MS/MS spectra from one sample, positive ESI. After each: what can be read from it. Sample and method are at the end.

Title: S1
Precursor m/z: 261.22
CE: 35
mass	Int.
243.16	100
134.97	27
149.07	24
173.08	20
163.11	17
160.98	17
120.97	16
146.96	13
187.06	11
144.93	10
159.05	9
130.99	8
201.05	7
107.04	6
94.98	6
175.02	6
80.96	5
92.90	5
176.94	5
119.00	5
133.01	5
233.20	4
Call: Tentative composition C18H29O+. The call may need more than this one scan. Observed at 5780 s.

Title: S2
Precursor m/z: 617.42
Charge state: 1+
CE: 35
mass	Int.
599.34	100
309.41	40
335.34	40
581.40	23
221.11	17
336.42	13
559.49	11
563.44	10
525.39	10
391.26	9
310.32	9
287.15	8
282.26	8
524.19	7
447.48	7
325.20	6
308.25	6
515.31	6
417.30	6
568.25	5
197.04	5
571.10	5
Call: Tentative composition C40H57O5+. The call may need more than this one scan. Observed at 6221 s.

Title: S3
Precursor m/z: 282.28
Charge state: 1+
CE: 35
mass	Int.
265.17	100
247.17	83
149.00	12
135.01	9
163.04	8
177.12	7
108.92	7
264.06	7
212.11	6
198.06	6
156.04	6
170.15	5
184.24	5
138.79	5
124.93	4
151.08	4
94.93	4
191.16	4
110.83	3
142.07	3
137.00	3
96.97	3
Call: Tentative composition C18H36NO+. The call may need more than this one scan. Observed at 5582 s.

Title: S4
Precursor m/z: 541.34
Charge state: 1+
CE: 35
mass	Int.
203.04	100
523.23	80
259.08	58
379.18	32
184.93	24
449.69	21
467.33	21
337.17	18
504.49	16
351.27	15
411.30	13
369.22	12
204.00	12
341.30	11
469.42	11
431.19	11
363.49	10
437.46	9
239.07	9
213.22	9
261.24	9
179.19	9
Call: Tentative composition C29H49O9+. The call may need more than this one scan. Observed at 5537 s.

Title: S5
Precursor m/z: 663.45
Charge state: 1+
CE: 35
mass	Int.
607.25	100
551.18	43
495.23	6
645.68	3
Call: Tentative composition C42H64O4P+. The call may need more than this one scan. Observed at 5603 s.

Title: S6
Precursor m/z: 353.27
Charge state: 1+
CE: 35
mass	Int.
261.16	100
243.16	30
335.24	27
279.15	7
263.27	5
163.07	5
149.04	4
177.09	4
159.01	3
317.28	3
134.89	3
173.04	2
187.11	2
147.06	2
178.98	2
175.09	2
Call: Tentative composition C21H37O4+. The call may need more than this one scan. Observed at 5772 s.

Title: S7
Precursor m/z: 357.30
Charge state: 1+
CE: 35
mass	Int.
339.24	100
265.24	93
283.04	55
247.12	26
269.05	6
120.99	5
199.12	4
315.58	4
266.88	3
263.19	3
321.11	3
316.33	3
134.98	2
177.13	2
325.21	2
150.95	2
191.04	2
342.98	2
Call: Tentative composition C21H41O4+. The call may need more than this one scan. Observed at 5619 s.

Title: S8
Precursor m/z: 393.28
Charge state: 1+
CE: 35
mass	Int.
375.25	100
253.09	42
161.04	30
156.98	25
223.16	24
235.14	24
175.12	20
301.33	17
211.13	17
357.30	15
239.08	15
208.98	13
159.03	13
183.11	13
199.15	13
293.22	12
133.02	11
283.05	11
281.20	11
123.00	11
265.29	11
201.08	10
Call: Tentative composition C27H37O2+. The call may need more than this one scan. Observed at 6106 s.

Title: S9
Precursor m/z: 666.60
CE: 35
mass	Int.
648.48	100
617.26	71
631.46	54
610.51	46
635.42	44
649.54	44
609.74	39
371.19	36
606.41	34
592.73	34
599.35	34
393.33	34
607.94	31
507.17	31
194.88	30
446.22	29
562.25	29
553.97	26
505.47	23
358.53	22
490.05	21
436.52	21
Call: Tentative composition C41H80NO5+. The call may need more than this one scan. Observed at 5773 s.

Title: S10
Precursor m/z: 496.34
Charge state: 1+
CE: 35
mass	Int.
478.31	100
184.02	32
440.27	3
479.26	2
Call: Tentative composition C24H51NO7P+. The call may need more than this one scan. Observed at 5640 s.

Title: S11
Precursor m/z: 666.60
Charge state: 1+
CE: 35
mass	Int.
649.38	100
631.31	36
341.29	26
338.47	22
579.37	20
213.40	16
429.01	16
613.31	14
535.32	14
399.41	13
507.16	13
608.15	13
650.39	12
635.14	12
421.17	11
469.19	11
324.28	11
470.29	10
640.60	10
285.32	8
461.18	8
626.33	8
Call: Tentative composition C41H80NO5+. The call may need more than this one scan. Observed at 5634 s.

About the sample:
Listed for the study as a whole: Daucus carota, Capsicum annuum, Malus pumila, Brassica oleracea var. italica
MS platform: LTQ-FT (Thermo Fisher Scientific)
Sample: tissue: fruit; organism: Cucurbita maxima; isolate: KDRI2022_SE62_KP014
Data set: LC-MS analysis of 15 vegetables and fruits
